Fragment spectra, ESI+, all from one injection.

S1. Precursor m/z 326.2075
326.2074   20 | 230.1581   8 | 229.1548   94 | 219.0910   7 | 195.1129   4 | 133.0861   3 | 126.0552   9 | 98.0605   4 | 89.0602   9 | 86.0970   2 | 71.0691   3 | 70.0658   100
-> [M+H]+ of C16H27N3O4; a weak lead is Pro-Pro-Ile, CCC(C)C(NC(=O)C1CCCN1C(=O)C1CCCN1)C(=O)O or something close to it. Likely class: Polypeptides. Elutes at 6.1 min.
Peaks: m/z 70.0658 C4H8N+ | m/z 98.0605 C5H8NO+ | m/z 126.0552 C6H8NO2+ | m/z 229.1548 C11H21N2O3+ loss of C5H7NO | m/z 326.2074 C16H28N3O4+ precursor
Chance of each structure for C16H27N3O4 [M+H]+: Pro-Pro-Ile, CCC(C)C(NC(=O)C1CCCN1C(=O)C1CCCN1)C(=O)O: 0.10 | Pro-Pro-Leu, CC(C)CC(NC(=O)C1CCCN1C(=O)C1CCCN1)C(=O)O: 0.08 | none of these: 0.82

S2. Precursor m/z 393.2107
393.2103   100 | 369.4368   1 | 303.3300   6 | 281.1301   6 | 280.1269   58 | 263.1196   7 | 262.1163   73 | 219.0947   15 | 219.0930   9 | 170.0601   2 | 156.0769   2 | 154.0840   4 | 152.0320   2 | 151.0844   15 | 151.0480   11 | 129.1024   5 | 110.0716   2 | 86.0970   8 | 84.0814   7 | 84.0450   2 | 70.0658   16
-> Ion C17H30N4NaO5+, likely [M+Na]+ of C17H30N4O5; structure open. Elutes at 6.1 min.
Peaks: m/z 70.0658 C4H8N+ | m/z 84.0814 C5H10N+ | m/z 86.0970 C5H12N+ | m/z 129.1024 C6H13N2O+ | m/z 151.0480 C5H8N2NaO2+ | m/z 151.0844 C6H12N2NaO+ | m/z 154.0840 C6H13NNaO2+ | m/z 219.0947 C6H16N2NaO5+ | m/z 262.1163 C11H17N3NaO3+ | m/z 280.1269 C11H19N3NaO4+ | m/z 393.2103 C17H30N4NaO5+ precursor

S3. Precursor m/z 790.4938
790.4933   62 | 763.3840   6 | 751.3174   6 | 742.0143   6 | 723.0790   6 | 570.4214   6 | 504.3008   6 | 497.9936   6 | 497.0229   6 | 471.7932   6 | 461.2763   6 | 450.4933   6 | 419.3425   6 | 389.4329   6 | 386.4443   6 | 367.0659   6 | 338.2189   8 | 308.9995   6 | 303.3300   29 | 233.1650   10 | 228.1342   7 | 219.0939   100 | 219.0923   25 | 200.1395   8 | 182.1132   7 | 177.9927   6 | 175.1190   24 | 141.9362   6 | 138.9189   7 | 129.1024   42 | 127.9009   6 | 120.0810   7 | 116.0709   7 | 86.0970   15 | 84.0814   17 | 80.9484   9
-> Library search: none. Formula: undetermined. By mass alone: 129.1024 C6H13N2O+, 120.0810 C8H10N+, 116.0709 C5H10NO2+, 86.0970 C5H12N+, 84.0814 C5H10N+. Possible markers: 84.0814 (lysine or pipecolate immonium). Elutes at 6.5 min.

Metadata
Source: Vipera
Mass spectrometer: Q Exactive HF
Preparation in this study: Venom samples analysed native or reduced with TCEP; top-down LC-MS/MS on Q Exactive HF.
Material: venom
Treatment: native (not reduced)
Dataset: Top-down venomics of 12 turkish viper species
